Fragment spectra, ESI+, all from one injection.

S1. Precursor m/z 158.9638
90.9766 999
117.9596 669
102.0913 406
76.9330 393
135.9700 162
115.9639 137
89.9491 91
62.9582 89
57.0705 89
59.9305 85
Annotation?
Reads as inorganic or metal-containing ion. Estimated probability 0.80. It comes off at 598 s.

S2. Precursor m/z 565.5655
282.2791 999 C18H36NO+
310.3080 880
309.3252 371 C20H41N2+
299.3054 363 C18H39N2O+
281.2939 288 C18H37N2+
327.3357 92 C20H43N2O+
248.2537 85
57.9885 55
59.0258 52
Identity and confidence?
[M+H]+ of C36H72N2O2; probably N-[2-(hexadecanoylamino)ethyl]octadecanamide, CCCCCCCCCCCCCCCCCC(=O)NCCNC(=O)CCCCCCCCCCCCCCC or a near isomer. Likely class: Fatty Acyls. Estimated probability 0.73. It comes off at 606 s.
Chance of each structure for C36H72N2O2 [M+H]+: N-[2-(hexadecanoylamino)ethyl]octadecanamide, CCCCCCCCCCCCCCCCCC(=O)NCCNC(=O)CCCCCCCCCCCCCCC: 0.73; something else: 0.27

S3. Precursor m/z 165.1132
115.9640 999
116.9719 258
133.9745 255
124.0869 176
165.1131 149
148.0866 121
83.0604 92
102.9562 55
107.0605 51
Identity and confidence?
Ion formula probably C8H13N4+. This scan alone may not settle the call. Some main peaks are unassigned, so the spectrum may be mixed. It comes off at 607 s.

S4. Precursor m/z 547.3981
305.1371 999 C17H21O5+
193.0130 856 C9H5O5+
71.0858 377 C5H11+
57.0703 286 C4H9+
113.1326 87 C8H17+
467.5326 59
151.0709 48
483.8360 47
Annotation?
Likely formula C33H54O6 ([M+H]+, ion C33H55O6+). Likely class: Benzene and substituted derivatives. Estimated probability 1.00. It comes off at 608 s.
Chance of each structure for C33H54O6 [M+H]+: Tris(2-ethylhexyl)trimellitate, CCCCC(CC)COC(=O)c1ccc(C(=O)OCC(CC)CCCC)c(C(=O)OCC(CC)CCCC)c1: 0.30; tris(6-methylheptyl) benzene-1,2,4-tricarboxylate, CC(C)CCCCCOC(=O)c1ccc(C(=O)OCCCCCC(C)C)c(C(=O)OCCCCCC(C)C)c1: 0.12; trioctyl benzene-1,2,4-tricarboxylate, CCCCCCCCOC(=O)c1ccc(C(=O)OCCCCCCCC)c(C(=O)OCCCCCCCC)c1: 0.11; tris(2-ethylhexyl) benzene-1,2,3-tricarboxylate, CCCCC(CC)COC(=O)c1cccc(C(=O)OCC(CC)CCCC)c1C(=O)OCC(CC)CCCC: 0.04; tris(6-methylheptyl) benzene-1,2,3-tricarboxylate, CC(C)CCCCCOC(=O)c1cccc(C(=O)OCCCCCC(C)C)c1C(=O)OCCCCCC(C)C: 0.04; something else: 0.39

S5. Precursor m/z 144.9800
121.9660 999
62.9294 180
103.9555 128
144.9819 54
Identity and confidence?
Reads as inorganic or metal-containing ion. Estimated probability 0.80. It comes off at 609 s.

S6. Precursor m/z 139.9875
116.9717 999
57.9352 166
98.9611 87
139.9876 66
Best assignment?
Reads as inorganic or metal-containing ion. Estimated probability 0.80. It comes off at 611 s.

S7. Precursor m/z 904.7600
293.2099 999 C18H29O3+
95.0853 319 C7H11+
67.0544 287 C5H7+
71.0857 287 C5H11+
57.0702 271 C4H9+
81.0700 271 C6H9+
83.0858 160 C6H11+
69.0701 153 C5H9+
109.1011 105 C8H13+
97.1009 101 C7H13+
Best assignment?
Ion formula probably C55H102NO8+. It comes off at 612 s.

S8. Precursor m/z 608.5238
237.1118 999 C13H17O4+
209.1173 755 C12H17O3+
293.1737 216 C17H25O4+
466.4389 57
61.9531 51
271.2564 51
209.8276 49
86.9677 49
244.9483 48
65.9990 42
What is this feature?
Ion formula probably C37H70NO5+. Estimated probability 0.59. It comes off at 620 s.

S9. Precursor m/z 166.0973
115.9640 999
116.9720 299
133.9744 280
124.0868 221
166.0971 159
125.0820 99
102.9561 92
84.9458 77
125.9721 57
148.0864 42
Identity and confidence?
Ion formula C8H12N3O+; adduct and structure open. This scan alone may not settle the call. Some main peaks are unassigned, so the spectrum may be mixed. It comes off at 622 s.

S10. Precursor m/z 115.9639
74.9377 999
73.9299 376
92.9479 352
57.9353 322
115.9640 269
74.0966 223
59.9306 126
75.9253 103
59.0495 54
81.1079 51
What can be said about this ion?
Reads as inorganic or metal-containing ion. Estimated probability 0.80. It comes off at 623 s.

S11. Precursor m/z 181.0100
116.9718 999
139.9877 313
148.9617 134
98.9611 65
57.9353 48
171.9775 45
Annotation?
Reads as inorganic or metal-containing ion. Estimated probability 0.80. It comes off at 628 s.

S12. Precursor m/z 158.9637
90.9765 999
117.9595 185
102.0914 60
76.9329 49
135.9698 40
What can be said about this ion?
Reads as inorganic or metal-containing ion. Estimated probability 0.80. It comes off at 631 s.

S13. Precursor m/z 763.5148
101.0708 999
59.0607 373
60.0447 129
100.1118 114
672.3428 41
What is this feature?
No confident formula. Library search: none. It comes off at 633 s.

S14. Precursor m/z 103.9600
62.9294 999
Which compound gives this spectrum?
Reads as inorganic or metal-containing ion. This scan alone may not settle the call. Estimated probability 0.78. It comes off at 634 s.

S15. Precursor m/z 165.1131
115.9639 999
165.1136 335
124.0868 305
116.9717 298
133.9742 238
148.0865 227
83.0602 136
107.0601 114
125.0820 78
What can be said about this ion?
Ion formula probably C8H13N4+. This scan alone may not settle the call. Some main peaks are unassigned, so the spectrum may be mixed. It comes off at 637 s.

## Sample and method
Instrument: Q Exactive
Run type: blank
Dataset: ABX 3D Mouse Plates 22-28
